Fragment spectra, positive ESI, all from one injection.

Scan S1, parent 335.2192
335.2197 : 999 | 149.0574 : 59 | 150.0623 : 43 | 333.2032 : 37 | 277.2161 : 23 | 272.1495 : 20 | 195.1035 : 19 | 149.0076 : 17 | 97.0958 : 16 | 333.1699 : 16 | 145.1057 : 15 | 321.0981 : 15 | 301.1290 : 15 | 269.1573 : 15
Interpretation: C18H32NaO4+; most likely C18H32O4 as [M+Na]+. No structure assigned. tR 5.1 min.

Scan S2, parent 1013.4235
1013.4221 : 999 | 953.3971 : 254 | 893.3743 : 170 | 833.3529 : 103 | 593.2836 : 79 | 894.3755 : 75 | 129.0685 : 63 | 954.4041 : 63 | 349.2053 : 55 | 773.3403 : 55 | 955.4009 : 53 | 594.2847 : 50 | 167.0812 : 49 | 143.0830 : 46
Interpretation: Tentative composition C46H70NaO23+. A better scan would help confirm this. Confidence 0.78. tR 5.2 min.
Assigned peaks: 1013.4221 C46H70NaO23+ (precursor) | 953.3971 C44H66NaO21+ (C2H4O2 lost) | 893.3743 C42H62NaO19+ | 833.3529 C40H58NaO17+

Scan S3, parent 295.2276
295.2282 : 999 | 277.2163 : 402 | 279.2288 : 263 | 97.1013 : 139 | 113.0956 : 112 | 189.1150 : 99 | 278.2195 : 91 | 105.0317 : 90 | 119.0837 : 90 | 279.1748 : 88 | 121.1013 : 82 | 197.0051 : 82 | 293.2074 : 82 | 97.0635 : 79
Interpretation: Tentative composition C18H31O3+. tR 5.1 min.

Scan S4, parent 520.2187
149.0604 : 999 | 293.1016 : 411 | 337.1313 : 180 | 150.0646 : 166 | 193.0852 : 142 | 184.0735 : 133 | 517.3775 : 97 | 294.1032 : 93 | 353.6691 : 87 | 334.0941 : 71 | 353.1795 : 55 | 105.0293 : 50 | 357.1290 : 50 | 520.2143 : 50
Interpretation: Tentative composition C26H34NO10+. A better scan would help confirm this. Confidence 0.78. tR 5.4 min.
Assigned peaks: 520.2143 C26H34NO10+ (precursor) | 337.1313 C20H19NO4+• | 293.1016 C15H17O6+ | 193.0852 C11H13O3+ | 184.0735 C9H12O4+• | 149.0604 C9H9O2+

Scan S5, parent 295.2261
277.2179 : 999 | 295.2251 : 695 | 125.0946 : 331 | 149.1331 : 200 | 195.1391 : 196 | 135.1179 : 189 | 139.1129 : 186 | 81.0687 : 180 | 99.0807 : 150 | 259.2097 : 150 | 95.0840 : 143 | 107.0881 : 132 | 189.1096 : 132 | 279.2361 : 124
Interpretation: Ion formula C18H31O3+; adduct and structure open. tR 5.1 min.

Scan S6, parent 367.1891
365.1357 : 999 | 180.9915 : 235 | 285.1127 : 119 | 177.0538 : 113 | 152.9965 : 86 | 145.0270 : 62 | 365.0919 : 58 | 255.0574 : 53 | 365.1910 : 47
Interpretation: Tentative composition C16H32O7P+. A better scan would help confirm this. Some main peaks are unassigned, so the spectrum may be mixed. tR 5.0 min.

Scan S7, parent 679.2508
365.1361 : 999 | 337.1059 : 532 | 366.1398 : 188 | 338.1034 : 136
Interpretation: Tentative composition C38H40NaO10+. This ion alone may not settle the call. Confidence 0.65. tR 5.4 min.

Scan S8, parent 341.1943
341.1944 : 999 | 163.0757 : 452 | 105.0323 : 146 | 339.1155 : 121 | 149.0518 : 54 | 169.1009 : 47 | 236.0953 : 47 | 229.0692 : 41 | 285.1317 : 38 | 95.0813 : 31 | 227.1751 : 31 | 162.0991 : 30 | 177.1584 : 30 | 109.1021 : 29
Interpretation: Tentative composition C18H29O6+. A better scan would help confirm this. Confidence 0.74. tR 5.2 min.
Assigned peaks: 341.1944 C18H29O6+ (precursor) | 285.1317 C14H21O6+ (C4H8 lost) | 229.0692 C10H13O6+ | 169.1009 C13H13+ | 163.0757 C10H11O2+ | 109.1021 C8H13+

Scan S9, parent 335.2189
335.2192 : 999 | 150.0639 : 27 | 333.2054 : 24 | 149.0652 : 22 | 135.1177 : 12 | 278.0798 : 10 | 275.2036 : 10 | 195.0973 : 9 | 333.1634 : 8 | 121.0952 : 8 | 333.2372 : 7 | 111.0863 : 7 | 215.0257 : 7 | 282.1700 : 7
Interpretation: Tentative composition C18H32NaO4+. A better scan would help confirm this. tR 5.1 min.

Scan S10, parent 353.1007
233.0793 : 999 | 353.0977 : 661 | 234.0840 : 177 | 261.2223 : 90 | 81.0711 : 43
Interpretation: C18H18NaO6+; most likely C18H18O6 as [M+Na]+. No structure assigned. A better scan would help confirm this. Confidence 0.81. tR 5.4 min.
Assigned peaks: 353.0977 C18H18NaO6+ (precursor) | 233.0793 C11H14NaO4+
Chance of each structure for C18H18O6 [M+Na]+: 18% O=C(OCCOCCOC(=O)c1ccccc1O)c1ccccc1 (in silico) | 82% none of these

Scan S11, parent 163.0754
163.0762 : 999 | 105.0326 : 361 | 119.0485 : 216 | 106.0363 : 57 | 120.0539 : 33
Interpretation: C10H11O2+; most likely C10H10O2 as [M+H]+. No structure assigned. Confidence 0.89. tR 5.6 min.
Assigned peaks: 163.0762 C10H11O2+ (precursor) | 119.0485 C8H7O+ (C2H4O lost) | 105.0326 C7H5O+ (C3H6O lost)
Chance of each structure for C10H10O2 [M+H]+: 37% 1-methoxy-3-(2-methoxyethynyl)benzene, COC#Cc1cccc(OC)c1 | 16% Benzoylacetone, CC(=O)CC(=O)c1ccccc1 | 15% 3,4-dimethoxy-7-methylidenebicyclo[4.1.0]hepta-1,3,5-triene, C=C1c2cc(OC)c(OC)cc21 | 6% Allyl benzoate, C=CCOC(=O)c1ccccc1 | 26% none of these

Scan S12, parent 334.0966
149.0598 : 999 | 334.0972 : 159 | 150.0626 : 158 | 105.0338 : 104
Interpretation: Not annotated. tR 5.3 min.

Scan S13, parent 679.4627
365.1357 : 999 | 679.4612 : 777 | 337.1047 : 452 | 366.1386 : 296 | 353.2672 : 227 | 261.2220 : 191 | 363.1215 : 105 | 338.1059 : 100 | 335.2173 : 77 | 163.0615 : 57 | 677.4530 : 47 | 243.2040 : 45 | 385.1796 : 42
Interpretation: Tentative composition C33H68NaO12+. This ion alone may not settle the call. tR 5.2 min.

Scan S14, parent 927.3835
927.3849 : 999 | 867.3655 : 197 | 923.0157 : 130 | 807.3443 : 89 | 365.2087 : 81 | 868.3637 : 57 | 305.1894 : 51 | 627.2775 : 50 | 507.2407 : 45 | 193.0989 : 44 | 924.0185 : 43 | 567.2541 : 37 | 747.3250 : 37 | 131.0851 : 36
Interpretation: Losses from the precursor: C2H4O2 to 867.3655. Small ions: 131.0851 C10H11+. tR 5.1 min.

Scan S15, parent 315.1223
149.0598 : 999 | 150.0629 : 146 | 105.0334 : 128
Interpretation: Tentatively Diethylene glycol dibenzoate, O=C(OCCOCCOC(=O)c1ccccc1)c1ccccc1 (C18H18O5, [M+H]+). Confidence 0.62. tR 5.3 min.
Assigned peaks: 149.0598 C9H9O2+ | 105.0334 C7H5O+
Chance of each structure for C18H18O5 [M+H]+: 62% Diethylene glycol dibenzoate, O=C(OCCOCCOC(=O)c1ccccc1)c1ccccc1 | 38% none of these

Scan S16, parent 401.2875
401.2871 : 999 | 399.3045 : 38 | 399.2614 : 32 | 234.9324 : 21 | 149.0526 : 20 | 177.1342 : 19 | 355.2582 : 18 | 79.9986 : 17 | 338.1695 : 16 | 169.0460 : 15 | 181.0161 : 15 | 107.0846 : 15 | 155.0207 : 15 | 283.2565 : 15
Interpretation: Tentative composition C20H42NaO6+. This ion alone may not settle the call. tR 5.6 min.

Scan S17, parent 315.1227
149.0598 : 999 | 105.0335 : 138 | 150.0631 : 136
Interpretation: Tentatively Diethylene glycol dibenzoate, O=C(OCCOCCOC(=O)c1ccccc1)c1ccccc1 (C18H18O5, [M+H]+). Confidence 0.62. tR 5.3 min.
Assigned peaks: 149.0598 C9H9O2+ | 105.0335 C7H5O+
Chance of each structure for C18H18O5 [M+H]+: 62% Diethylene glycol dibenzoate, O=C(OCCOCCOC(=O)c1ccccc1)c1ccccc1 | 38% none of these

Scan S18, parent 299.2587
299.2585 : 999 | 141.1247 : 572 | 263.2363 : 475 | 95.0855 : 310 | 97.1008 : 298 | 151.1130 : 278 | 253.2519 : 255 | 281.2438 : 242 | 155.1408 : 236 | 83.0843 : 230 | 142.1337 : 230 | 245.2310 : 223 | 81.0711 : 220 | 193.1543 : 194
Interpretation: Ion formula C18H35O3+; adduct and structure open. tR 5.5 min.

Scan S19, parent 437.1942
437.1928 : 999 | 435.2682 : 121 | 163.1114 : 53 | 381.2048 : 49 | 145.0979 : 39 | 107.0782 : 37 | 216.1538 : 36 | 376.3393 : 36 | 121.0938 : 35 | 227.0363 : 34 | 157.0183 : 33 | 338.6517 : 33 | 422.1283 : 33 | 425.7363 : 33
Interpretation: Tentative composition C24H30NaO6+. A better scan would help confirm this. tR 5.1 min.

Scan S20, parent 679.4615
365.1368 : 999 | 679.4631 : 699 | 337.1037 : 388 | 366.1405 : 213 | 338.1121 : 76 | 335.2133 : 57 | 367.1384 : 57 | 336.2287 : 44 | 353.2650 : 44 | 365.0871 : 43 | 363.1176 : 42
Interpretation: Tentative composition C33H68NaO12+. This ion alone may not settle the call. tR 5.2 min.

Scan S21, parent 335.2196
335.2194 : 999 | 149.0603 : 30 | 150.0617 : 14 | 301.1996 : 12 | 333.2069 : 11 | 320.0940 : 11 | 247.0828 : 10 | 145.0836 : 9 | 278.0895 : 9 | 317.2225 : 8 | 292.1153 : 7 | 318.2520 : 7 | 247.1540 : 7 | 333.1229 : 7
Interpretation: Tentative composition C18H32NaO4+. A better scan would help confirm this. tR 5.1 min.

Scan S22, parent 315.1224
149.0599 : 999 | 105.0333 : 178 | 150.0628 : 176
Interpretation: Tentatively Diethylene glycol dibenzoate, O=C(OCCOCCOC(=O)c1ccccc1)c1ccccc1 (C18H18O5, [M+H]+). Confidence 0.62. tR 5.3 min.
Assigned peaks: 149.0599 C9H9O2+ | 105.0333 C7H5O+
Chance of each structure for C18H18O5 [M+H]+: 62% Diethylene glycol dibenzoate, O=C(OCCOCCOC(=O)c1ccccc1)c1ccccc1 | 38% none of these

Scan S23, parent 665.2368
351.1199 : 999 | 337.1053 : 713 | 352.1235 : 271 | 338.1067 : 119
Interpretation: Candidate ion formulas, none certain: C25H42N2NaO17+ 0.10. tR 5.6 min.

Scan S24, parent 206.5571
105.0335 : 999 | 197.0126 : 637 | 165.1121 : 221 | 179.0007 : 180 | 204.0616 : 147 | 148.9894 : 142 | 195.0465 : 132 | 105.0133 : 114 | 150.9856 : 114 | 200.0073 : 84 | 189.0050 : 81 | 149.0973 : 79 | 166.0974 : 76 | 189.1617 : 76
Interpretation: Unknown. tR 5.3 min.

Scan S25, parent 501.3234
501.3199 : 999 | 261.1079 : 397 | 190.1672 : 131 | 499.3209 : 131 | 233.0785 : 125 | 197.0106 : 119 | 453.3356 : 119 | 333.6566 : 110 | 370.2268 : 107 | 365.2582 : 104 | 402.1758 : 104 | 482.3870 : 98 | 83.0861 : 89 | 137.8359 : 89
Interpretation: Tentative composition C30H45O6+. A better scan would help confirm this. tR 5.2 min.

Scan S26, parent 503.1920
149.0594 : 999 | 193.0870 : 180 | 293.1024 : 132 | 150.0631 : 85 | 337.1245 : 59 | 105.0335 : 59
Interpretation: Tentative composition C26H31O10+. A better scan would help confirm this. Confidence 0.75. tR 5.4 min.
Assigned peaks: 293.1024 C15H17O6+ | 149.0594 C9H9O2+ | 105.0335 C7H5O+

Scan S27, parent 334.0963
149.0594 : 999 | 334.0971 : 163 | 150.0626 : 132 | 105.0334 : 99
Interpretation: Not annotated. tR 5.3 min.

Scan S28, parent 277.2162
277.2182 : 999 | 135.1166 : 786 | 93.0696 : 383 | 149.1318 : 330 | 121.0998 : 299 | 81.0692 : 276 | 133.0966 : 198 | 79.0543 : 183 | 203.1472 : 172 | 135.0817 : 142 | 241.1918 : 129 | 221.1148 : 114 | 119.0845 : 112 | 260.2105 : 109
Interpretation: Small ions: 149.1318 C11H17+, 135.1166 C10H15+, 93.0696 C7H9+, 81.0692 C6H9+, 79.0543 C6H7+. Candidate ion formulas, none certain: C18H29O2+ 0.41. tR 5.5 min.

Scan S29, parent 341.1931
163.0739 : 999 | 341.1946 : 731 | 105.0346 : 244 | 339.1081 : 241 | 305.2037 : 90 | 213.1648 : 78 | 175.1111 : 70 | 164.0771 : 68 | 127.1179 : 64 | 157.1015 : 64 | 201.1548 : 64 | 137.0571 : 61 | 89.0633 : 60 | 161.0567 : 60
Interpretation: Small ions: 157.1015 C12H13+. tR 5.2 min.

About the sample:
Species: Homo sapiens
Mass spectrometer: maXis
Study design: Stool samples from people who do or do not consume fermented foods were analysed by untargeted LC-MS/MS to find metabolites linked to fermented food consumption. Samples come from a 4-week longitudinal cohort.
Material: feces
Dataset: Danone fermentation study
